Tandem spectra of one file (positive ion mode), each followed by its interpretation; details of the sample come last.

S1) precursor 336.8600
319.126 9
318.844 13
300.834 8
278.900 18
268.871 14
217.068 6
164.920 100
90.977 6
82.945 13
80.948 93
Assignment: Likely inorganic or metal-containing ion. Elutes at 0.8 min.

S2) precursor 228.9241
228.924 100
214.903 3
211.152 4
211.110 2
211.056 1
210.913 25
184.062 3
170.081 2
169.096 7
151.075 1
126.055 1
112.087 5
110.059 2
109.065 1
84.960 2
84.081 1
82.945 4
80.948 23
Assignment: Likely inorganic or metal-containing ion. A better scan would help confirm this. Elutes at 0.8 min.

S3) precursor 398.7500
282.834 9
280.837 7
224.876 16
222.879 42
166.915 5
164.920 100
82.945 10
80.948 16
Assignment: Likely inorganic or metal-containing ion. Elutes at 0.8 min.

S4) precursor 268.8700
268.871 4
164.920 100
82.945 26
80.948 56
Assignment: Likely inorganic or metal-containing ion. Elutes at 0.7 min.

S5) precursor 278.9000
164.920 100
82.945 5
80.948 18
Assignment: Likely inorganic or metal-containing ion. Elutes at 0.8 min.

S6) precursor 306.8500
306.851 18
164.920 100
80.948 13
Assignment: Likely inorganic or metal-containing ion. Elutes at 0.8 min.

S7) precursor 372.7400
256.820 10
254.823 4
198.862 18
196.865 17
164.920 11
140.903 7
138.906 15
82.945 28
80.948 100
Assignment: Likely inorganic or metal-containing ion. Elutes at 0.7 min.

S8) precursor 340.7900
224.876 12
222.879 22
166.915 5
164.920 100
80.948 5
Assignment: Likely inorganic or metal-containing ion. Elutes at 0.7 min.
